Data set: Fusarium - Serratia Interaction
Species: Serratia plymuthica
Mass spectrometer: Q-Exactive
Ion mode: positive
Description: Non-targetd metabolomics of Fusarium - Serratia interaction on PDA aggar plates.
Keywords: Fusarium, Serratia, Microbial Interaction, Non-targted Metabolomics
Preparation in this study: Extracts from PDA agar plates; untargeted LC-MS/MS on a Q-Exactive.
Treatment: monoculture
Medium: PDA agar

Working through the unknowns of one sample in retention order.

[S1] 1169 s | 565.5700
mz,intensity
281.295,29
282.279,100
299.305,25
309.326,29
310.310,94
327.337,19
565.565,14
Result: Tentatively N-[2-(hexadecanoylamino)ethyl]octadecanamide, CCCCCCCCCCCCCCCCCC(=O)NCCNC(=O)CCCCCCCCCCCCCCC or a related isomer (C36H72N2O2, [M+H]+). Likely class: Fatty Acyls. (p = 0.51).
Ranked candidates for C36H72N2O2 [M+H]+: 51% N-[2-(hexadecanoylamino)ethyl]octadecanamide, CCCCCCCCCCCCCCCCCC(=O)NCCNC(=O)CCCCCCCCCCCCCCC | 49% not listed
Annotated peaks: 281.295 C18H37N2+ | 282.279 C18H36NO+ | 299.305 C18H39N2O+ | 309.326 C20H41N2+ | 310.310 C20H40NO+ | 327.337 C20H43N2O+ | 565.565 C36H73N2O2+ (precursor)

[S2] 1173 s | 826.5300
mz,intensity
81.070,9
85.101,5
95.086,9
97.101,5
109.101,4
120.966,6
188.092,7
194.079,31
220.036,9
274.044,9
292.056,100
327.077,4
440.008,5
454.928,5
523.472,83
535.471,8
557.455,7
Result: Fragments with one fitting formula: 95.086 C7H11+, 85.101 C6H13+, 81.070 C6H9+. Formula: undetermined. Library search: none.

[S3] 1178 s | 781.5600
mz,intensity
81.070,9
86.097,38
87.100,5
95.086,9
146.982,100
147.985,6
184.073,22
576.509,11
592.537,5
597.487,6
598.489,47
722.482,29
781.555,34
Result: Fragments with one fitting formula: 95.086 C7H11+, 86.097 C5H12N+, 81.070 C6H9+. Formula: undetermined. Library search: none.

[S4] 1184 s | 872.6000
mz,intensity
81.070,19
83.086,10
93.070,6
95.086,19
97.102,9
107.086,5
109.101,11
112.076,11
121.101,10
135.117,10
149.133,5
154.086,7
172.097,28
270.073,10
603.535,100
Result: Ion C47H87NO11P+, likely [M+H]+ of C47H86NO11P; structure open. (p = 0.75).
Annotated peaks: 81.070 C6H9+ | 83.086 C6H11+ | 93.070 C7H9+ | 95.086 C7H11+ | 97.102 C7H13+ | 107.086 C8H11+ | 109.101 C8H13+ | 112.076 C6H10NO+ | 121.101 C9H13+ | 135.117 C10H15+ | 149.133 C11H17+ | 154.086 C8H12NO2+ | 172.097 C8H14NO3+ | 270.073 C8H17NO7P+ | 603.535 C39H71O4+

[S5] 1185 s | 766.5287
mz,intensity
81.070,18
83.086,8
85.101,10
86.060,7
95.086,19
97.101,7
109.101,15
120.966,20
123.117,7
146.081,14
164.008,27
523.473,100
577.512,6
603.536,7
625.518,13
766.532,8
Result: Fragments with one fitting formula: 146.081 C6H12NO3+, 123.117 C9H15+, 109.101 C8H13+, 97.101 C7H13+, 95.086 C7H11+, 86.060 C4H8NO+, 85.101 C6H13+, 83.086 C6H11+, 81.070 C6H9+. Formula: undetermined. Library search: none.

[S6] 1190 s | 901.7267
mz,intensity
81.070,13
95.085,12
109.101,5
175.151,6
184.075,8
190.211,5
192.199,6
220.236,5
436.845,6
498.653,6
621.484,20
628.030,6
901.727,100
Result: Fragments with one fitting formula: 109.101 C8H13+, 95.085 C7H11+, 81.070 C6H9+. Formula: undetermined. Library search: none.

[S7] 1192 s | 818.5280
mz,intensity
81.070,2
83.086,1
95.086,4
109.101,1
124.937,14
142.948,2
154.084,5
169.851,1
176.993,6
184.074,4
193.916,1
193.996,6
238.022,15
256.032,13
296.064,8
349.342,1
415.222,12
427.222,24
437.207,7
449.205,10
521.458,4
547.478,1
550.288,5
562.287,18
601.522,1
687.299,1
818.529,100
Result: Fragments with one fitting formula: 109.101 C8H13+, 95.086 C7H11+, 81.070 C6H9+. Formula: undetermined. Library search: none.

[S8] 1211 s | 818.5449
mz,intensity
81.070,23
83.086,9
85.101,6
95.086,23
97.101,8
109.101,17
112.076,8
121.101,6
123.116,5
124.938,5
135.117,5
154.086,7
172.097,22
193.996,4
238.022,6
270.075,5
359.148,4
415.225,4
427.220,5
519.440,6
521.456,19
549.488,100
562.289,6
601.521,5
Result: Fragments with one fitting formula: 172.097 C8H14NO3+, 135.117 C10H15+, 121.101 C9H13+, 109.101 C8H13+, 97.101 C7H13+, 95.086 C7H11+, 85.101 C6H13+, 83.086 C6H11+, 81.070 C6H9+. Formula: undetermined. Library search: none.

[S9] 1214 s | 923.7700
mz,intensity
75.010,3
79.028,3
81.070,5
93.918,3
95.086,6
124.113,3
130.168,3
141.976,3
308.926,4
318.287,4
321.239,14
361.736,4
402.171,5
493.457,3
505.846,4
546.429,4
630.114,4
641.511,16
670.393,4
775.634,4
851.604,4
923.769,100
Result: Ion formula probably C57H104NaO7+. This scan alone may not settle the call.

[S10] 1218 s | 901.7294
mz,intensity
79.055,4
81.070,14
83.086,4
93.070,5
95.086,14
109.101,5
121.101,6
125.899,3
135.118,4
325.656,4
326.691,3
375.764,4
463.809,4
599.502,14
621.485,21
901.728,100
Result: Ion formula probably C57H98NaO6+.
Annotated peaks: 79.055 C6H7+ | 81.070 C6H9+ | 83.086 C6H11+ | 93.070 C7H9+ | 95.086 C7H11+ | 109.101 C8H13+ | 121.101 C9H13+ | 135.118 C10H15+ | 621.485 C39H66NaO4+ | 901.728 C57H98NaO6+ (precursor)

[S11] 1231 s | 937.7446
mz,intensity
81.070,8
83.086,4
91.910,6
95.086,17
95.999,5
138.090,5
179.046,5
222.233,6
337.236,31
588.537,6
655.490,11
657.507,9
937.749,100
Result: Ion C57H102NaO8+, likely [M+Na]+ of C57H102O8; structure open. (p = 0.70).
Annotated peaks: 81.070 C6H9+ | 83.086 C6H11+ | 95.086 C7H11+ | 179.046 C11H8NaO+ | 337.236 C18H34NaO4+ | 655.490 C39H68NaO6+ | 937.749 C57H102NaO8+ (precursor)

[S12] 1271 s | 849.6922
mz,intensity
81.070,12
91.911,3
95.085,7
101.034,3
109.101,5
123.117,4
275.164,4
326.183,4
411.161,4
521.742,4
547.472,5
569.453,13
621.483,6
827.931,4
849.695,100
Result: Ion formula probably C53H94NaO6+.
Annotated peaks: 81.070 C6H9+ | 95.085 C7H11+ | 109.101 C8H13+ | 123.117 C9H15+ | 275.164 C17H23O3+ | 569.453 C35H62NaO4+ | 621.483 C39H66NaO4+ | 849.695 C53H94NaO6+ (precursor)

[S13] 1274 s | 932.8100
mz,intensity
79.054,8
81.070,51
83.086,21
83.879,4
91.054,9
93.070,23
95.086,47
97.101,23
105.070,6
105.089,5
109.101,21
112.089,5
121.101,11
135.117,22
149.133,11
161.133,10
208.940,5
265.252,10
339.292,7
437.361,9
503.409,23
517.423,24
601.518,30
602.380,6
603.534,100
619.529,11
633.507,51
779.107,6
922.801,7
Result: Fragments with one fitting formula: 161.133 C12H17+, 149.133 C11H17+, 135.117 C10H15+, 121.101 C9H13+, 109.101 C8H13+, 105.070 C8H9+, 97.101 C7H13+, 95.086 C7H11+, 93.070 C7H9+, 91.054 C7H7+, 83.086 C6H11+, 81.070 C6H9+, 79.054 C6H7+. Formula: undetermined. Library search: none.

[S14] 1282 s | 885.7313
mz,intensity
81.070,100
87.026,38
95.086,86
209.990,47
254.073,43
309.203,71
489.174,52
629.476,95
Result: Ion formula probably C57H98NaO5+. Another ion of the same compound would help confirm this.

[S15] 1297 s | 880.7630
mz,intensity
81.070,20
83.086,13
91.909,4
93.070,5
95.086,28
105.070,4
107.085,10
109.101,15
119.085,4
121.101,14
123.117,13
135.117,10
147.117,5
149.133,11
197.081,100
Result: Ion C53H102NO8+, likely [M+NH4]+ of C53H98O8; structure open. Likely class: Glycerolipids. This scan alone may not settle the call. (p = 0.89).
Annotated peaks: 81.070 C6H9+ | 83.086 C6H11+ | 93.070 C7H9+ | 95.086 C7H11+ | 105.070 C8H9+ | 107.085 C8H11+ | 109.101 C8H13+ | 119.085 C9H11+ | 121.101 C9H13+ | 123.117 C9H15+ | 135.117 C10H15+ | 147.117 C11H15+ | 149.133 C11H17+ | 197.081 C10H13O4+

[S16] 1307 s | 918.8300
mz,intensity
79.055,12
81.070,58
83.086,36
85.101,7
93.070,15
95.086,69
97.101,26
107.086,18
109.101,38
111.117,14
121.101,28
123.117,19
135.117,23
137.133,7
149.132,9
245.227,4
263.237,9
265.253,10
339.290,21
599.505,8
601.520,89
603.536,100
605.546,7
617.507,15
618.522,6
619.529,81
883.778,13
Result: Fragments with one fitting formula: 149.132 C11H17+, 137.133 C10H17+, 135.117 C10H15+, 123.117 C9H15+, 121.101 C9H13+, 111.117 C8H15+, 109.101 C8H13+, 107.086 C8H11+, 97.101 C7H13+, 95.086 C7H11+, 93.070 C7H9+, 85.101 C6H13+, 83.086 C6H11+, 81.070 C6H9+, 79.055 C6H7+. Formula: undetermined. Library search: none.
